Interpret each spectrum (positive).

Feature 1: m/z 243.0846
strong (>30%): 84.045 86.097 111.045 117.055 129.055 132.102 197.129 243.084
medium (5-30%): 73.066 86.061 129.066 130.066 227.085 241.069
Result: By mass alone: 129.055 C6H9O3+, 117.055 C5H9O3+, 86.061 C4H8NO+, 84.045 C4H6NO+, 73.066 C4H9O+. No confident formula. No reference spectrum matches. RT = 169 s

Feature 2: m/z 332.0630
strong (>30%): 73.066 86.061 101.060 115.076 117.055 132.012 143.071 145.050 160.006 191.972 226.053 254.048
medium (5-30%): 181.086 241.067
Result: By mass alone: 117.055 C5H9O3+, 115.076 C6H11O2+, 101.060 C5H9O2+, 86.061 C4H8NO+. No confident formula. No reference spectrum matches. RT = 170 s

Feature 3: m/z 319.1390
strong (>30%): 85.029 [C4H5O2+] 117.055 [C5H9O3+]
medium (5-30%): 57.035 [C3H5O+] 73.066 [C4H9O+] 101.060 [C5H9O2+] 115.076 [C6H11O2+] 118.058 136.076 143.071 159.065 [C7H11O4+] 185.081 [C9H13O4+] 191.972 201.076 [C9H13O5+] 229.071 [C10H13O6+ loss of C4H10O2]
Result: Tentative composition C14H23O8+. RT = 173 s

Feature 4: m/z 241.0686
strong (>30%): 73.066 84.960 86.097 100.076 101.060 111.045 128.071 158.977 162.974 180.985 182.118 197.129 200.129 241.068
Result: By mass alone: 111.045 C6H7O2+, 101.060 C5H9O2+. No confident formula. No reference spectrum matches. RT = 175 s

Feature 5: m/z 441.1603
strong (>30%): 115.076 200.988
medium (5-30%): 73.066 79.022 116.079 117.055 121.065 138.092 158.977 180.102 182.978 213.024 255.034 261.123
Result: Mass differences fit C12H20O10 to 117.055. By mass alone: 138.092 C8H12NO+, 121.065 C8H9O+, 117.055 C5H9O3+, 115.076 C6H11O2+. No confident formula. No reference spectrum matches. RT = 168 s

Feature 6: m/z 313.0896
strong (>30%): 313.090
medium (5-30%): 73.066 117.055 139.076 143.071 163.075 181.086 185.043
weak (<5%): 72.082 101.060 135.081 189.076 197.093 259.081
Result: By mass alone: 135.081 C9H11O+, 117.055 C5H9O3+, 101.060 C5H9O2+, 72.082 C4H10N+. No confident formula. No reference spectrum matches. RT = 172 s

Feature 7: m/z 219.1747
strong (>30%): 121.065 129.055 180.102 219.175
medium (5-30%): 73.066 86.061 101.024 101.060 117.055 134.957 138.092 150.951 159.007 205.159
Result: Tentative composition C15H23O+. This scan alone may not settle the call. RT = 164 s

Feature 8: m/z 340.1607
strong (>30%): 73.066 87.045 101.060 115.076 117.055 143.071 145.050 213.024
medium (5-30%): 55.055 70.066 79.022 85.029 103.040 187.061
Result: By mass alone: 117.055 C5H9O3+, 115.076 C6H11O2+, 103.040 C4H7O3+, 101.060 C5H9O2+, 87.045 C4H7O2+, 85.029 C4H5O2+, 70.066 C4H8N+. Formula candidates: C13H26NO9+ (score 0.44, explains 76%). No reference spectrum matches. RT = 175 s

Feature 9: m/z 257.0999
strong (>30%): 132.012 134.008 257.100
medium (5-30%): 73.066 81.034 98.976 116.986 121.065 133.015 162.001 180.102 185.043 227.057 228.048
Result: Tentative composition C10H18NaO6+. This ion alone may not settle the call. Some main peaks are unassigned, so the spectrum may be mixed. RT = 173 s

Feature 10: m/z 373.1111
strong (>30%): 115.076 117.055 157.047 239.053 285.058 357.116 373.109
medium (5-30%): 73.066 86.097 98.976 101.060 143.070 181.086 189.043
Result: By mass alone: 117.055 C5H9O3+, 115.076 C6H11O2+, 101.060 C5H9O2+, 86.097 C5H12N+. No confident formula. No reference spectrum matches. RT = 165 s

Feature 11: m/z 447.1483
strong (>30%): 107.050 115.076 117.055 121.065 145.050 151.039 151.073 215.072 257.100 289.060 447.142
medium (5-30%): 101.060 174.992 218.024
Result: By mass alone: 121.065 C8H9O+, 117.055 C5H9O3+, 115.076 C6H11O2+, 107.050 C7H7O+, 101.060 C5H9O2+. No confident formula. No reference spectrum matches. RT = 170 s

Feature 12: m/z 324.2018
strong (>30%): 73.066 [C4H9O+] 79.022 115.076 [C6H11O2+] 117.055 [C5H9O3+] 143.071 197.081 271.117
medium (5-30%): 55.055 101.061 [C5H9O2+] 105.038 107.050 [C7H7O+] 145.050 [C6H9O4+] 155.070 [C8H11O3+] 193.053
Result: Tentative composition C14H30NO7+. The call may need more than this one scan. RT = 171 s.
Chance of each structure for C14H26O7 [M+NH4]+: 6-[2-[2-(2-ethoxyethoxy)ethoxy]ethoxy]-6-oxohexanoic acid, CCOCCOCCOCCOC(=O)CCCCC(=O)O (9%); CCOC(=O)CCCCC(=O)OCCOCCOCCO (in silico) (3%); not listed (88%)

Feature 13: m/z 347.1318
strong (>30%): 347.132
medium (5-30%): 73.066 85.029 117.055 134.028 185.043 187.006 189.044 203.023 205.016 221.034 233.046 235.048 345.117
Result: By mass alone: 117.055 C5H9O3+, 85.029 C4H5O2+. No confident formula. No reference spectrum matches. RT = 166 s

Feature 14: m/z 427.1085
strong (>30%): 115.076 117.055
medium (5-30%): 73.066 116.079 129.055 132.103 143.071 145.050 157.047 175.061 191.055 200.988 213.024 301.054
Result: By mass alone: 132.103 C6H14NO2+, 129.055 C6H9O3+, 117.055 C5H9O3+, 115.076 C6H11O2+, 73.066 C4H9O+. No confident formula. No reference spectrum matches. RT = 171 s

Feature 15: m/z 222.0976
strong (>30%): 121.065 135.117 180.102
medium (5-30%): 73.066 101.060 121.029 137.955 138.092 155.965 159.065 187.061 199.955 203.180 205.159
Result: Tentative composition C8H16NO6+. RT = 170 s

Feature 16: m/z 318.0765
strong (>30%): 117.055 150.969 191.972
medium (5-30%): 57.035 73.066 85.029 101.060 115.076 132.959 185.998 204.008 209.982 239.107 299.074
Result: By mass alone: 117.055 C5H9O3+, 115.076 C6H11O2+, 101.060 C5H9O2+, 85.029 C4H5O2+, 73.066 C4H9O+. No confident formula. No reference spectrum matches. RT = 168 s

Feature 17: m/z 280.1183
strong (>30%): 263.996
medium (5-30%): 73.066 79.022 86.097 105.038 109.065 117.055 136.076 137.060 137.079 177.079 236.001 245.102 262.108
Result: By mass alone: 136.076 C8H10NO+, 117.055 C5H9O3+, 109.065 C7H9O+, 86.097 C5H12N+. No confident formula. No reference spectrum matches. RT = 174 s

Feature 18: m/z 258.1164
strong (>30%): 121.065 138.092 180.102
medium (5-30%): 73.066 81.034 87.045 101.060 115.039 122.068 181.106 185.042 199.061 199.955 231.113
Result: By mass alone: 138.092 C8H12NO+, 121.065 C8H9O+, 115.039 C5H7O3+, 101.060 C5H9O2+, 87.045 C4H7O2+, 81.034 C5H5O+. Formula candidates: C12H20NO3S+ (score 0.28, explains 55%). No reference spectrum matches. RT = 165 s

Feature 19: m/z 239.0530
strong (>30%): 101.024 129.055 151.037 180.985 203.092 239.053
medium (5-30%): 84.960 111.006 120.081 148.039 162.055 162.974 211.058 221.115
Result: Mass differences fit CO to 211.058. By mass alone: 129.055 C6H9O3+, 101.024 C4H5O3+. No confident formula. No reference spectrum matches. RT = 164 s

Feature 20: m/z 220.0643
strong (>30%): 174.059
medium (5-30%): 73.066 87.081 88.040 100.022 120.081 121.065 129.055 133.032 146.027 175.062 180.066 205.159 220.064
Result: Mass differences fit CH2O2 to 174.059. Formula candidates: C8H14NO4S+ (score 0.77, explains 67%). If right, neutral C8H13NO4S, [M+H]+. Under C8H14NO4S+: assigned ions: 174.059 C7H12NO2S+, 146.027 C5H8NO2S+, 133.032 C5H9O2S+, 129.055 C6H9O3+, 121.065 C8H9O+, 120.081 C8H10N+, 100.022 C4H6NS+, 88.040 C3H6NO2+, 87.081 C5H11O+, 73.066 C4H9O+. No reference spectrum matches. RT = 176 s

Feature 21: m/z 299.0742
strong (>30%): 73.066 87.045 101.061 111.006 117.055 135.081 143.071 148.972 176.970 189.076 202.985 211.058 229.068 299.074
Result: By mass alone: 135.081 C9H11O+, 117.055 C5H9O3+, 101.061 C5H9O2+, 87.045 C4H7O2+. No confident formula. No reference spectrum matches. RT = 164 s

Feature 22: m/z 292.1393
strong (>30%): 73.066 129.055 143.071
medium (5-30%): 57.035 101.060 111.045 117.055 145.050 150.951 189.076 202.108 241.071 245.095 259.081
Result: By mass alone: 129.055 C6H9O3+, 117.055 C5H9O3+, 111.045 C6H7O2+, 101.060 C5H9O2+. No confident formula. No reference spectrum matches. RT = 163 s

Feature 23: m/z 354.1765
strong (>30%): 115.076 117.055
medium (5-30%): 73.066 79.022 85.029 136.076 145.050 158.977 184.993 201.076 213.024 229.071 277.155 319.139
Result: By mass alone: 136.076 C8H10NO+, 117.055 C5H9O3+, 115.076 C6H11O2+, 85.029 C4H5O2+. Formula candidates: C14H28NO9+ (score 0.41, explains 68%). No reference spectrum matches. RT = 175 s

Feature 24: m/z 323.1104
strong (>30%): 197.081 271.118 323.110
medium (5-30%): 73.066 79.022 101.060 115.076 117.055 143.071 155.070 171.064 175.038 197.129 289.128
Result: By mass alone: 117.055 C5H9O3+, 115.076 C6H11O2+, 101.060 C5H9O2+. No confident formula. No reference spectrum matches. RT = 167 s

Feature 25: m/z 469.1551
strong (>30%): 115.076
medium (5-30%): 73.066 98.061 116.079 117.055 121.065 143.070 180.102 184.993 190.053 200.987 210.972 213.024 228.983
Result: By mass alone: 121.065 C8H9O+, 117.055 C5H9O3+, 115.076 C6H11O2+, 98.061 C5H8NO+. Formula candidates: C19H25N4O10+ (score 0.09, explains 85%). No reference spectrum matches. RT = 172 s

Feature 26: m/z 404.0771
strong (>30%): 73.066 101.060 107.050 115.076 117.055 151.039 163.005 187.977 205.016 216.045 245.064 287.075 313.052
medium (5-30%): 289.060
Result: Likely iron adduct ion: FeC16H23NO6Na+. This scan alone may not settle the call. RT = 172 s

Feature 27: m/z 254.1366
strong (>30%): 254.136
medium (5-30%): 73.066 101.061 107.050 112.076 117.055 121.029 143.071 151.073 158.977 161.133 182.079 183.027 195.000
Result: By mass alone: 117.055 C5H9O3+, 112.076 C6H10NO+, 101.061 C5H9O2+. No confident formula. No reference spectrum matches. RT = 164 s

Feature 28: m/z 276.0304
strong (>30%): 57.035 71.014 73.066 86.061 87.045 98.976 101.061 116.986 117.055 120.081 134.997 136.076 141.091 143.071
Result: By mass alone: 117.055 C5H9O3+, 101.061 C5H9O2+, 87.045 C4H7O2+, 86.061 C4H8NO+. No confident formula. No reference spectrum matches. RT = 172 s

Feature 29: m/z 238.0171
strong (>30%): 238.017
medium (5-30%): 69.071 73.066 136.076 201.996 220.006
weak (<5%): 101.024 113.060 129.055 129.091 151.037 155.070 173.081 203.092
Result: Mass differences fit H2O to 220.006, 2 H2O to 201.996. No confident formula. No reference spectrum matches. RT = 171 s

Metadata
Organism: Fusarium fujikuroi
MS platform: Q Exactive
Medium: high-nitrogen ICI medium (60 mM NH4NO3)
Material: culture extract
Treatment: unconditioned medium control
Study: Fusarium
Tags: Co-Culture 10% ICI 100% ICI
MassIVE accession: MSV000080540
